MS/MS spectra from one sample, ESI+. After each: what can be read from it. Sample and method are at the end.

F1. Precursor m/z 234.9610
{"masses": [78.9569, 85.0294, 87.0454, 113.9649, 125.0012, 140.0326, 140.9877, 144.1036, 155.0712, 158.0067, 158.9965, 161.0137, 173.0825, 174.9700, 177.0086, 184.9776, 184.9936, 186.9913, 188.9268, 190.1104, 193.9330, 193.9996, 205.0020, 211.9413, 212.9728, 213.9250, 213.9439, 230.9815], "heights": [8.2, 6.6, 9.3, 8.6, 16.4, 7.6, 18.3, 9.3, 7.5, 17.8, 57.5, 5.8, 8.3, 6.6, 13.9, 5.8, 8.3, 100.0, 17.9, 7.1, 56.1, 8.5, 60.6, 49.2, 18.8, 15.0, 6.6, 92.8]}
No confident formula. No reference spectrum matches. Retention 0.6 min.

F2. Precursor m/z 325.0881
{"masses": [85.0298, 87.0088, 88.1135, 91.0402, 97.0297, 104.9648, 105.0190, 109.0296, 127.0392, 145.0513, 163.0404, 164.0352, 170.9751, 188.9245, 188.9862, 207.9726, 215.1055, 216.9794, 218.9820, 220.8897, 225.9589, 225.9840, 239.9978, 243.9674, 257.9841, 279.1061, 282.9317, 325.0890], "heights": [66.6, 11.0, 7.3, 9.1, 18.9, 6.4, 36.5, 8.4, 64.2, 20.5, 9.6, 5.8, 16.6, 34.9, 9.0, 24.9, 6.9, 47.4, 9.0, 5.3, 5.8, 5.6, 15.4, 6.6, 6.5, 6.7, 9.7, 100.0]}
By mass alone: 145.0513 C7H5N4+, 127.0392 C6H7O3+, 105.0190 C3H5O4+. No confident formula. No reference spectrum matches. Retention 0.6 min.

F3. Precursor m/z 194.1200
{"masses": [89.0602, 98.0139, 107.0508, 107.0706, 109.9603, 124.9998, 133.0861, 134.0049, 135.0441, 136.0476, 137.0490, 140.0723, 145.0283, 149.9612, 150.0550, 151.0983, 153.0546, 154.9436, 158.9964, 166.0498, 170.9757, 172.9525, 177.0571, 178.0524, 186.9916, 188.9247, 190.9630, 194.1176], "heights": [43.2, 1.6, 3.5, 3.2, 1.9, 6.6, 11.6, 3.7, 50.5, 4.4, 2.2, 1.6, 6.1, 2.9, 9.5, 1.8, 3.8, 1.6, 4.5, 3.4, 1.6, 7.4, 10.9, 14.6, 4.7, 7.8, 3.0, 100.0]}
C11H16NO2+; most likely C11H15NO2 as [M+H]+. No structure assigned. Retention 0.6 min.
Fragment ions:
135.0441: C8H7O2+ loss of C3H9N
150.0550: C8H8NO2+ loss of C3H8
194.1176: C11H16NO2+ (precursor)

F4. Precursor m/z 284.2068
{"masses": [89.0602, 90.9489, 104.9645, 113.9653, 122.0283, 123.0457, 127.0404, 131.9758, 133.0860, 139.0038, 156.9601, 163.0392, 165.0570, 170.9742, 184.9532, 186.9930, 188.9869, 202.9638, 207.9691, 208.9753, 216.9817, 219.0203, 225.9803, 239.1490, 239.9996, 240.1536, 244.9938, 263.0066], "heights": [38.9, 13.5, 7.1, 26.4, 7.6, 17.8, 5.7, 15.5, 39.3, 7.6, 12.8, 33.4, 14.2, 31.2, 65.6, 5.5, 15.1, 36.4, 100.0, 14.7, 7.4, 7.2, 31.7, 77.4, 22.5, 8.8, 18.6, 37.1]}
C12H30NO6+; most likely C12H26O6 as [M+NH4]+. No structure assigned. Much of the strong signal is not assigned to this ion. Retention 0.6 min.

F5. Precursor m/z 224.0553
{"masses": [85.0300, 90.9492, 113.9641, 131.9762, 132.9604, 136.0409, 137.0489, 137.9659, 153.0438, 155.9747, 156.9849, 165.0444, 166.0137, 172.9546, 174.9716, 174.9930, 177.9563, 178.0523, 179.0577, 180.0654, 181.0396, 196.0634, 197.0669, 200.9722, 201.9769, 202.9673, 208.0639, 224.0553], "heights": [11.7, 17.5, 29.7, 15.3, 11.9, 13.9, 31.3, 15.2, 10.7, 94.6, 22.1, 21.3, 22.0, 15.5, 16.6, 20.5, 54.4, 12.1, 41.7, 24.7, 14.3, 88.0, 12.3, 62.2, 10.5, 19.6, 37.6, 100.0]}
Best ion formula, uncertain: C10H10NO5+. A better scan would help confirm this. Much of the strong signal is not assigned to this ion. Retention 0.6 min.

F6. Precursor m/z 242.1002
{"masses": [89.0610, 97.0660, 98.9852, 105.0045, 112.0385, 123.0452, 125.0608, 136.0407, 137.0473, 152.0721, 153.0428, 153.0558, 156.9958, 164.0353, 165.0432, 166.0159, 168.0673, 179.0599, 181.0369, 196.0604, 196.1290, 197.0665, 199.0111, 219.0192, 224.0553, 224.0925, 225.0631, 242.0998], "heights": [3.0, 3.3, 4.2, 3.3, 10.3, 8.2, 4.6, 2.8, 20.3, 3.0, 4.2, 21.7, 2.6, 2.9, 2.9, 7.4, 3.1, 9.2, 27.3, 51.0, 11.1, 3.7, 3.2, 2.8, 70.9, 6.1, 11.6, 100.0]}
Ion formula C9H17NNaO5+; adduct and structure open. Another ion of the same compound would help confirm this. Much of the strong signal is not assigned to this ion. Retention 0.6 min.

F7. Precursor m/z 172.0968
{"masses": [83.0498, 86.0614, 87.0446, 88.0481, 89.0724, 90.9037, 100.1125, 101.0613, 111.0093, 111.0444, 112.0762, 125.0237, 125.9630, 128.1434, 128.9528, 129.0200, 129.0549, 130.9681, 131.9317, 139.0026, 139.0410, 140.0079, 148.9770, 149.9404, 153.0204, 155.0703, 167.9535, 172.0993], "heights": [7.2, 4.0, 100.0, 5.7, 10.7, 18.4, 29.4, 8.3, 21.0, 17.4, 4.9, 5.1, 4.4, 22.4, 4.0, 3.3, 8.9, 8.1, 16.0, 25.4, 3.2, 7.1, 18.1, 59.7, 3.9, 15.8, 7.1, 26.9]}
Ion formula C8H14NO3+; adduct and structure open. A better scan would help confirm this. Retention 0.6 min.

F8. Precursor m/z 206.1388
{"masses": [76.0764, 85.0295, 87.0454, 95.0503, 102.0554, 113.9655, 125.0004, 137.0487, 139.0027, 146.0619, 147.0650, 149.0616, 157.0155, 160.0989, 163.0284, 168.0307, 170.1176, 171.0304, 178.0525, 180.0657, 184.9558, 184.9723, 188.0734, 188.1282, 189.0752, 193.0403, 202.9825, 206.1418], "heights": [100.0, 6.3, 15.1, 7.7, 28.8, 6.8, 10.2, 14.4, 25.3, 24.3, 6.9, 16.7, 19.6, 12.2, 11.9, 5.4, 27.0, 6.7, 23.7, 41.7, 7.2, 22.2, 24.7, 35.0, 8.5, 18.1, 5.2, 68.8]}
Neutral losses: H2O to 188.1282, 2 H2O to 170.1176. By mass alone: 102.0554 C4H8NO2+, 76.0764 C3H10NO+. No confident formula. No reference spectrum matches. Retention 0.7 min.

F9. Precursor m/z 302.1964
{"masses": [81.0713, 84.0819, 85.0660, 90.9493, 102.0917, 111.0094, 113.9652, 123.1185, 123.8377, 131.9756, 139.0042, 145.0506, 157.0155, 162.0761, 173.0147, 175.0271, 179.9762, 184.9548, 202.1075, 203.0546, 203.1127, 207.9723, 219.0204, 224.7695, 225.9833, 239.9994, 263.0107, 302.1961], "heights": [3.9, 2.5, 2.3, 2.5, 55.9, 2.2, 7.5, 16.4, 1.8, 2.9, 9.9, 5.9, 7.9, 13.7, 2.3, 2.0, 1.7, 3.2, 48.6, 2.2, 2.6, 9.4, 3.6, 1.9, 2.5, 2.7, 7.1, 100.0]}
C15H28NO5+; most likely C15H27NO5 as [M+H]+. No structure assigned. A better scan would help confirm this. Retention 0.7 min.
Fragment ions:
84.0819: C5H10N+
102.0917: C5H12NO+
145.0506: C6H9O4+
162.0761: C6H12NO4+
202.1075: C9H16NO4+
302.1961: C15H28NO5+ (precursor)
Ranked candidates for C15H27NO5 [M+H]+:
0.42 CC1(C)CC(O)CC(C)(C)N1CCOC(=O)CCC(=O)O
0.58 other

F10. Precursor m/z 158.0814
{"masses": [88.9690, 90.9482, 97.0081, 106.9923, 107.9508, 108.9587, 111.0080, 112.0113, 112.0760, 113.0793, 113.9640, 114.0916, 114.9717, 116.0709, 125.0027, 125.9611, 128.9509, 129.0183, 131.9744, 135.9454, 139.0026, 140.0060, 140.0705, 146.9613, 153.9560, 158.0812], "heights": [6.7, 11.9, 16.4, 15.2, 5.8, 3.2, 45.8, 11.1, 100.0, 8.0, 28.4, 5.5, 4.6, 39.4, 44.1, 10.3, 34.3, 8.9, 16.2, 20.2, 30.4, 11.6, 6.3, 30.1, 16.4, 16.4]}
[M+H]+ of C7H11NO3; a weak lead is N-acetylproline, CC(=O)N1CCCC1C(=O)O or something close to it. Much of the strong signal is not assigned to this ion. Retention 0.7 min.

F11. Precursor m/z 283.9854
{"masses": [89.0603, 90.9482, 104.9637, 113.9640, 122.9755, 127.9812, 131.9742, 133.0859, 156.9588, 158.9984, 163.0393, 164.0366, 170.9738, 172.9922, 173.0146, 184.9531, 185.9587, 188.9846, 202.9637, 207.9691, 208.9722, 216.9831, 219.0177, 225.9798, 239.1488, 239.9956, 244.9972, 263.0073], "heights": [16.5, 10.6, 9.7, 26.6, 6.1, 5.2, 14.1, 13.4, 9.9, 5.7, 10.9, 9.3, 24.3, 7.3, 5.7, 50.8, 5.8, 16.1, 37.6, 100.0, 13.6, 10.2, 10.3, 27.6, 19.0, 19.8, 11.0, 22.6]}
Likely inorganic or metal-containing ion. Retention 0.7 min.

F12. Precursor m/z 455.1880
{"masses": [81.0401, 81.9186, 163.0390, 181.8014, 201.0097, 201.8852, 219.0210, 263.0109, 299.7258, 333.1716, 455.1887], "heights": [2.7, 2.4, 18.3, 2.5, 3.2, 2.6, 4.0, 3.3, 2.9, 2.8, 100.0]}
Tentatively 1,4,7,14,17,20-hexaoxacyclohexacosane-8,13,21,26-tetrone, O=C1CCCCC(=O)OCCOCCOC(=O)CCCCC(=O)OCCOCCO1 (C20H32O10, [M+Na]+). Another ion of the same compound would help confirm this. Retention 0.7 min.
Fragment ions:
163.0390: C9H7O3+
333.1716: C19H25O5+
455.1887: C20H32NaO10+ (precursor)

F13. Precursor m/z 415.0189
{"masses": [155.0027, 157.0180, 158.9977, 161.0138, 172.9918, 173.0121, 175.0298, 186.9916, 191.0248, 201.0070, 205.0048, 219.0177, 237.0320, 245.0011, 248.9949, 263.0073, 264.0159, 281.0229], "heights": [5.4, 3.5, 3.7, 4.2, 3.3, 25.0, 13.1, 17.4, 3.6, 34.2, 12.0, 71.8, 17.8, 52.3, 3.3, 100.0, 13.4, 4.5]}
Likely metal adduct ion. Retention 0.7 min.

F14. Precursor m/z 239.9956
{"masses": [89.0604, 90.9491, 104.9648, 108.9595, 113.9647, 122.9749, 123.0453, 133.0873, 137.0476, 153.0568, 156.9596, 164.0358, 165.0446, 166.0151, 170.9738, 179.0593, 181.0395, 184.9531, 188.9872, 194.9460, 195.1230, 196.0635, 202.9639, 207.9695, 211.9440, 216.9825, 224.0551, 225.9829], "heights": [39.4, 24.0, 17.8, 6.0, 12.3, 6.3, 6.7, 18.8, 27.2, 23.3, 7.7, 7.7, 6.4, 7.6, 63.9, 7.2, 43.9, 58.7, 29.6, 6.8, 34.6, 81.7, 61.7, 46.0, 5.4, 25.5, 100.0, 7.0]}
Likely inorganic or metal-containing ion. A better scan would help confirm this. Retention 0.8 min.

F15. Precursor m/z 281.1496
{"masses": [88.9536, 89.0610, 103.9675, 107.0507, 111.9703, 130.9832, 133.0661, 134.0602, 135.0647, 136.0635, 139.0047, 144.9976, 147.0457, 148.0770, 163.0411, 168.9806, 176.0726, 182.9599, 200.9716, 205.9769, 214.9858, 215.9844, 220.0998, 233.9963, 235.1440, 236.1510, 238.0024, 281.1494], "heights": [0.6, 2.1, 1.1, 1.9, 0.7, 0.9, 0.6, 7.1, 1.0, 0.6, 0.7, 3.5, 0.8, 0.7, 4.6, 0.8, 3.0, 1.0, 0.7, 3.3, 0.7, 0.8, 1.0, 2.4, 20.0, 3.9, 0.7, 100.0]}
Best ion formula, uncertain: C14H21N2O4+. A better scan would help confirm this. Retention 0.8 min.
Fragment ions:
134.0602: C8H8NO+
235.1440: C13H19N2O2+ loss of CH2O2
281.1494: C14H21N2O4+ (precursor)

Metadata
Organism or sample type: Zea mays
Acquired on: Q-Exactive
Run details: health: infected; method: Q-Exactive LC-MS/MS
Dataset: 3D-Maize I
MassIVE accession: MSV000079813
